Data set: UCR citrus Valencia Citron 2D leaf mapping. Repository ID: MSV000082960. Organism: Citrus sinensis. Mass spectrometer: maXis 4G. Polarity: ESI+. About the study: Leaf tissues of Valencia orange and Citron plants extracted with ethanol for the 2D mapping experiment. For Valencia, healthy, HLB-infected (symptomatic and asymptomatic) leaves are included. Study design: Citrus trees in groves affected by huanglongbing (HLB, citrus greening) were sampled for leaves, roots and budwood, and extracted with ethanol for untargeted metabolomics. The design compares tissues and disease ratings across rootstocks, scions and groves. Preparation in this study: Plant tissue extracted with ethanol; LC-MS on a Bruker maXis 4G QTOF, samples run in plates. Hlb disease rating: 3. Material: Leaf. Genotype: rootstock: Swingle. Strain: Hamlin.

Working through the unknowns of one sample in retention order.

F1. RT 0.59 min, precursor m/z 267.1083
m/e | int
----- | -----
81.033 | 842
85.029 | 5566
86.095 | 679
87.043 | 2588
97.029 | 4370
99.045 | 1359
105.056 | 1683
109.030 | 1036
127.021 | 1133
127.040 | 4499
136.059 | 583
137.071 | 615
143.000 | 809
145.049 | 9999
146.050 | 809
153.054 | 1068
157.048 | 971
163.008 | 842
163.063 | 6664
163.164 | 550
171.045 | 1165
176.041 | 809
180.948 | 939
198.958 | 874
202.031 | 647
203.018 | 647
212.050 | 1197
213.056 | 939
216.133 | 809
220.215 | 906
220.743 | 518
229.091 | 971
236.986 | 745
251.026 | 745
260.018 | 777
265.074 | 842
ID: Ion formula probably C10H19O8+. Confidence 0.57.
Assigned peaks: m/z 81.033 C5H5O+; m/z 85.029 C4H5O2+; m/z 87.043 C4H7O2+; m/z 97.029 C5H5O2+; m/z 99.045 C5H7O2+; m/z 105.056 C4H9O3+; m/z 127.040 C6H7O3+; m/z 145.049 C6H9O4+; m/z 153.054 C8H9O3+; m/z 229.091 C7H17O8+ (C3H2 lost)

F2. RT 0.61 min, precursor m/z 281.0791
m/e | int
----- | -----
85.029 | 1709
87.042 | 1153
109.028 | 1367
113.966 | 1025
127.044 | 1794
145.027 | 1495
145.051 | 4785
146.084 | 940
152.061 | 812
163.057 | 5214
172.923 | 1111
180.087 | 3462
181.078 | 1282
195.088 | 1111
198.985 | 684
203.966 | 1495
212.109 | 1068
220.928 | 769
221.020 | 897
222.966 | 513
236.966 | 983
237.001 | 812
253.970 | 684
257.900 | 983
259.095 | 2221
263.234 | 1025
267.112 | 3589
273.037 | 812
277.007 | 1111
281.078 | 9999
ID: Ion formula C15H14NaO4+; adduct and structure open. This ion alone may not settle the call. Some main peaks are unassigned, so the spectrum may be mixed.

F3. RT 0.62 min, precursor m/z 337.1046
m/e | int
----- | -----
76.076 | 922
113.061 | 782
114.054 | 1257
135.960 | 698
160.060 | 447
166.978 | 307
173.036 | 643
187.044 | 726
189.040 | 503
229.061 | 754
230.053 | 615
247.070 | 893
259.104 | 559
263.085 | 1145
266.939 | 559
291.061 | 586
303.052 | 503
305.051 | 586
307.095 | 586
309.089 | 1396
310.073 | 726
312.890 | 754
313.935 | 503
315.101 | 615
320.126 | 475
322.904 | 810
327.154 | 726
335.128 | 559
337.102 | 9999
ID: Ion formula probably C16H21N2O2S2+. This scan alone may not settle the call. Confidence 0.73.
Assigned peaks: m/z 76.076 C3H10NO+; m/z 113.061 C6H9O2+; m/z 114.054 C5H8NO2+; m/z 173.036 C9H5N2O2+; m/z 189.040 C8H13OS2+; m/z 263.085 C13H15N2O2S+ (C3H6S lost); m/z 291.061 C14H15N2OS2+ (C2H6O lost); m/z 307.095 C15H19N2OS2+ (CH2O lost); m/z 337.102 C16H21N2O2S2+ (precursor)

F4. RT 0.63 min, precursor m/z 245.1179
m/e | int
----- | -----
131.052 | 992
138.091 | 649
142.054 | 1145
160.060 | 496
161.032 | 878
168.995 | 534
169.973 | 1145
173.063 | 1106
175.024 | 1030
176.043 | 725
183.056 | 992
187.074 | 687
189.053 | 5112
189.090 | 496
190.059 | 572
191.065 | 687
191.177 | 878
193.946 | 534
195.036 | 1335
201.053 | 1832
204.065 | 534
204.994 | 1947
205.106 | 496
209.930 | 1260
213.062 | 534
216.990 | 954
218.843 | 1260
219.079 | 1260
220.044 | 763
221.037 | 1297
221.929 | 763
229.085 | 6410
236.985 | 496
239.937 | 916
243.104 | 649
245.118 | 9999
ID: Ion formula C15H17O3+; adduct and structure open. This scan alone may not settle the call.

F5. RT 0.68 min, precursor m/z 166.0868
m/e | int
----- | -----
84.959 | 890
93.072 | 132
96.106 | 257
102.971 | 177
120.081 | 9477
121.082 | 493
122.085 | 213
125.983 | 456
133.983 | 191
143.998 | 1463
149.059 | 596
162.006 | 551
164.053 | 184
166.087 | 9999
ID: Likely Phenylalanine, NC(Cc1ccccc1)C(=O)O (C9H11NO2, [M+H]+). This scan alone may not settle the call. Confidence 0.81.
Possible structures for C9H11NO2 [M+H]+ (probability): Phenylalanine, NC(Cc1ccccc1)C(=O)O 81%; none of these 19%
Assigned peaks: m/z 120.081 C8H10N+ phenylalanine immonium; m/z 149.059 C9H9O2+ (NH3 lost); m/z 166.087 C9H12NO2+ (precursor)

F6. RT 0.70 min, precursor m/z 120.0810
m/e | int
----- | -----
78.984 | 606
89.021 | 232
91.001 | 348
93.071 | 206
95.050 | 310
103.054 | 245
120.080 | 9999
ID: Ion formula probably C8H10N+.

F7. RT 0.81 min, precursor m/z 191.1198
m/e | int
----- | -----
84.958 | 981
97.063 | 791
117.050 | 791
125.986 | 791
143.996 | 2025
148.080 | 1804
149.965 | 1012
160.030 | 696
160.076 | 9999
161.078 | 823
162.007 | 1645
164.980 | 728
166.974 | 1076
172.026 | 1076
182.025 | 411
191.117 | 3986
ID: C11H15N2O+; most likely C11H14N2O as [M+H]+. No structure assigned. Likely class: Indoles and derivatives. This scan alone may not settle the call. Confidence 0.83.
Possible structures for C11H14N2O [M+H]+ (probability): N-Methylserotonin, CNCCc1c[nH]c2ccc(O)cc12 20%; Norpsilocin, CNCCc1c[nH]c2cccc(O)c12 6%; alline, CN1CCC2(O)c3ccccc3NC12 4%; none of these 70%
Assigned peaks: m/z 160.076 C10H10NO+ (CH5N lost); m/z 191.117 C11H15N2O+ (precursor)

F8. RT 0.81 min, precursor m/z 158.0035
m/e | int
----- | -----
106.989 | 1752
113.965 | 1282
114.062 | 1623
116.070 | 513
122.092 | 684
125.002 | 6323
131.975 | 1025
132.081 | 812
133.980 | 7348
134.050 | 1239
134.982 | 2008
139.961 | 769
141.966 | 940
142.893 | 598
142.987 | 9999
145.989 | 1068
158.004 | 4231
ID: Likely inorganic or metal-containing ion. Confidence 0.80.
